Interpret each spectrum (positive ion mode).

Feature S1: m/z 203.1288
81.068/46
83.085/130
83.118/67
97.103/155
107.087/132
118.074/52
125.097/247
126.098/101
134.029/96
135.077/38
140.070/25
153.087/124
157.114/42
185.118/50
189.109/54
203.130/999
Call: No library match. Formula: undetermined. Losses from the precursor: H2O to 185.118. Small ions: 83.085 C6H11+. It comes off at 5.5 min.

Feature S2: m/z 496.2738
126.023/785 <C2H8NO3S+>
133.099/76
139.113/74 <C9H15O+>
145.102/83 <C11H13+>
157.101/122 <C12H13+>
161.133/97 <C12H17+>
211.147/101
227.144/92 <C16H19O+>
325.256/77 <C20H37OS+ (loss of C6H5NO5)>
335.237/224 <C24H31O+ (loss of C2H11NO5S)>
336.238/78
353.254/164 <C21H37O2S+ (loss of C5H5NO4)>
460.253/213 <C26H38NO4S+ (loss of 2 H2O)>
462.264/132
478.259/240
479.266/96
480.265/84
496.275/999 <C26H42NO6S+ (precursor)>
Call: Likely formula C26H41NO6S ([M+H]+, ion C26H42NO6S+). Class: Steroids and steroid derivatives. It comes off at 5.3 min.
Candidates for C26H41NO6S [M+H]+, with the chance of each: CC(CCC(=O)NCCS(=O)(=O)O)C1CCC2C3CCC4CC(=O)CCC4(C)C3=CC(O)C12C (in silico) 10%; CC(CCC(=O)NCCS(=O)(=O)O)C1CCC2C3C(=O)C=C4CC(O)CCC4(C)C3CCC12C (in silico) 4%; CC(CCC(=O)NCCS(=O)(=O)O)C1CCC2C3=C(C(=O)CC21C)C1(C)CCC(O)CC1CC3 (in silico) 4%; other 82%

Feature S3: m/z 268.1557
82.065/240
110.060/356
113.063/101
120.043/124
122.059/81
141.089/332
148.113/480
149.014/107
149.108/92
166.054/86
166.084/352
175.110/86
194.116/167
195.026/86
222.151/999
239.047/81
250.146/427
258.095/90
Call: Ion formula probably C14H22NO4+. It comes off at 5.9 min.

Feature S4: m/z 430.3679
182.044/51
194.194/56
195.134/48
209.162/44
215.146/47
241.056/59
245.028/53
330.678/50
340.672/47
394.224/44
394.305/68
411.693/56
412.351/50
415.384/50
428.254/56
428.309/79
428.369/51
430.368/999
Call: Ion formula probably C28H48NO2+. A better scan would help confirm this. It comes off at 5.7 min.

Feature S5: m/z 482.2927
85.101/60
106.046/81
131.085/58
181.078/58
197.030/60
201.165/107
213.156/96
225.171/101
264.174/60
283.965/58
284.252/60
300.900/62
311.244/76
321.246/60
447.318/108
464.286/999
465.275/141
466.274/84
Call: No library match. Formula candidates: C26H44NO5S+ (score 0.20, explains 63%). Small ions: 131.085 C10H11+, 85.101 C6H13+. It comes off at 5.8 min.

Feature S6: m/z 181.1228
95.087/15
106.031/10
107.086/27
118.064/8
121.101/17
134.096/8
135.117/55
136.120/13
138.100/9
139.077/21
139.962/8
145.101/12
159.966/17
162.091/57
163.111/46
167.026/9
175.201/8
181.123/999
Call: Ion formula C11H17O2+; adduct and structure open. It comes off at 5.8 min.

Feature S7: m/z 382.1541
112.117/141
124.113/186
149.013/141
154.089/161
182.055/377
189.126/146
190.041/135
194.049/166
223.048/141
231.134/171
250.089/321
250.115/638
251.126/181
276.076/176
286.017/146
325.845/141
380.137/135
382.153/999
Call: [M+H]+ of C16H23N5O4S, probably CSc1nc(NCC=C(C)C)c2ncn(C3OC(CO)C(O)C3O)c2n1. It comes off at 5.7 min.

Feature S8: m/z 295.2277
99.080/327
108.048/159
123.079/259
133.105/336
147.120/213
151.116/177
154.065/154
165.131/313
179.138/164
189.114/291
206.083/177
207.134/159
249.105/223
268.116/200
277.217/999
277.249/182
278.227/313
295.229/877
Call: Ion formula C18H31O3+; adduct and structure open. Much of the strong signal is not assigned to this ion. It comes off at 5.9 min.

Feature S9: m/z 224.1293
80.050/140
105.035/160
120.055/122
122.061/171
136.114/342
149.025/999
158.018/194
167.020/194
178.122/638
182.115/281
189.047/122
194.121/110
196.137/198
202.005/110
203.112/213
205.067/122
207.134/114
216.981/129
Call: Ion formula probably C12H18NO3+. Much of the strong signal is not assigned to this ion. It comes off at 5.9 min.

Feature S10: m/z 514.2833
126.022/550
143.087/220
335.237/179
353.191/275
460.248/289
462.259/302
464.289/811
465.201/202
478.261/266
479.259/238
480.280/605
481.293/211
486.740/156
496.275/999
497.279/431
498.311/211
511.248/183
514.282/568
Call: Ion formula probably C26H44NO7S+. It comes off at 5.4 min.

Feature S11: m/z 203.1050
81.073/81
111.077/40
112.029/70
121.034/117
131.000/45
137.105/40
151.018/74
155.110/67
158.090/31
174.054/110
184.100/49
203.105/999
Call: Ion formula C11H16NaO2+; adduct and structure open. Another ion of the same compound would help confirm this. It comes off at 5.8 min.

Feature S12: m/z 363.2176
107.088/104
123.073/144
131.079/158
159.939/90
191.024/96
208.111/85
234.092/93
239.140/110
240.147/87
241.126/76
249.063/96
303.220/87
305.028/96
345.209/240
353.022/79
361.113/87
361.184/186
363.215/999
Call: Ion formula probably C21H31O5+. It comes off at 5.5 min.

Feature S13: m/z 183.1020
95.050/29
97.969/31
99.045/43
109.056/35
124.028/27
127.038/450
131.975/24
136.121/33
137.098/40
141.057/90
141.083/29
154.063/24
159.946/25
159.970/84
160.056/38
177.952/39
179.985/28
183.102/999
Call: Likely formula C10H14O3 ([M+H]+, ion C10H15O3+). It comes off at 5.7 min.

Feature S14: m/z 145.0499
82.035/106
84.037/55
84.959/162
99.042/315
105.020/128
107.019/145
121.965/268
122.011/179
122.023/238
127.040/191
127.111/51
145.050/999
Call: Ion formula C6H9O4+; adduct and structure open. It comes off at 5.9 min.

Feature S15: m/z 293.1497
106.066/82 <C7H8N+ (loss of C8H13NO4)>
120.080/88 <C8H10N+ (loss of C7H11NO4)>
133.081/88
134.065/88
176.110/94
179.087/131
180.089/142 <C9H12N2O2+•>
183.104/85
185.084/80
200.099/88
219.152/108
247.145/999 <C14H19N2O2+ (loss of CH2O2)>
248.150/176
263.876/82
265.156/117 <C14H21N2O3+ (loss of CO)>
291.159/117
291.205/77
293.150/507 <C15H21N2O4+ (precursor)>
Call: Likely formula C15H20N2O4 ([M+H]+, ion C15H21N2O4+). It comes off at 5.5 min.

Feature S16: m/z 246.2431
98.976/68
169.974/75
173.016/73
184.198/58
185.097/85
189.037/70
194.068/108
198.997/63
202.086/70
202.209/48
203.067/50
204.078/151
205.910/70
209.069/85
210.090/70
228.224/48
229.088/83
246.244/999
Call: Ion formula probably C14H32NO2+. A better scan would help confirm this. It comes off at 5.7 min.

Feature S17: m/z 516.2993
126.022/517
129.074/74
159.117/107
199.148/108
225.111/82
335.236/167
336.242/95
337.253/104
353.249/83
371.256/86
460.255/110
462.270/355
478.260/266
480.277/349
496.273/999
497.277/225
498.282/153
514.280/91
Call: Ion formula C26H46NO7S+; adduct and structure open. It comes off at 5.3 min.

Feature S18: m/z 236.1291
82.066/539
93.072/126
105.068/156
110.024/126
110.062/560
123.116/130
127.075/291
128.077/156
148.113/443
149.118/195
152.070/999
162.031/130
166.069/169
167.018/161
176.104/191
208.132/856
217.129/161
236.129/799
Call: Ion formula probably C13H18NO3+. It comes off at 5.4 min.

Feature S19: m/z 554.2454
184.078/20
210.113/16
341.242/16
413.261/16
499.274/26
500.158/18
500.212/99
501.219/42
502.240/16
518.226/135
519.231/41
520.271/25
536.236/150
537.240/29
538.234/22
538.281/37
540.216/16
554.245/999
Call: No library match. Formula: undetermined. Losses from the precursor: H2O to 536.236, 2 H2O to 518.226, 3 H2O to 500.212. It comes off at 5.6 min.

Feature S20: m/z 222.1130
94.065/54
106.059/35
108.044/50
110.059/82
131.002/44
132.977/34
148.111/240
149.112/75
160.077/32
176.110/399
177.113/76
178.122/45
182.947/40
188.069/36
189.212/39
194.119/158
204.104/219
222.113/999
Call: Ion formula C12H16NO3+; adduct and structure open. It comes off at 5.8 min.

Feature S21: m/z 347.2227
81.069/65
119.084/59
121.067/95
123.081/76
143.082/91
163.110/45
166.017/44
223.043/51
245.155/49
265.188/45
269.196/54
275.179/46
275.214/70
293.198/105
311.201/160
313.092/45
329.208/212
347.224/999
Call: Ion formula C21H31O4+; adduct and structure open. It comes off at 5.7 min.

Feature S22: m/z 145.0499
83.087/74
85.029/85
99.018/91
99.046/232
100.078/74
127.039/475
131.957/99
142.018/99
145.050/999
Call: Ion formula C6H9O4+; adduct and structure open. A better scan would help confirm this. It comes off at 5.3 min.

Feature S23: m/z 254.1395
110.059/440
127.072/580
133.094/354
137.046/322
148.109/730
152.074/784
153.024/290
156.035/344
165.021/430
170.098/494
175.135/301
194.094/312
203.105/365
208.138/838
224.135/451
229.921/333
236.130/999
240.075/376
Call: Ion formula probably C13H20NO4+. It comes off at 5.4 min.

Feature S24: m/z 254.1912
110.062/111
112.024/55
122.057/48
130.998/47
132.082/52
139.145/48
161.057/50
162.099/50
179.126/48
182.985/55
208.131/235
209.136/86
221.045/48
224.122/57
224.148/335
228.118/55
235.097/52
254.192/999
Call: Ion formula probably C18H24N+. A better scan would help confirm this. It comes off at 5.4 min.

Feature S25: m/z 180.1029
112.076/13 <C6H10NO+ (loss of C4H4O)>
113.076/6
120.044/38 <C7H6NO+ (loss of C3H8O)>
120.083/13
121.097/7
124.040/15 <C6H6NO2+ (loss of C4H8)>
125.041/6
133.032/8
138.057/132
138.088/7
146.059/23
147.069/24 <C9H9NO+•>
148.069/8
151.069/7
152.072/9
162.092/97 <C10H12NO+ (loss of H2O)>
165.079/7
180.103/999 <C10H14NO2+ (precursor)>
Call: Likely formula C10H13NO2 ([M+H]+, ion C10H14NO2+). A better scan would help confirm this. It comes off at 5.3 min.

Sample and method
Organism: Mus musculus
Mass spectrometer: maXis
Treatment: poly I:C, no Streptococcus
Material: liver
Dataset: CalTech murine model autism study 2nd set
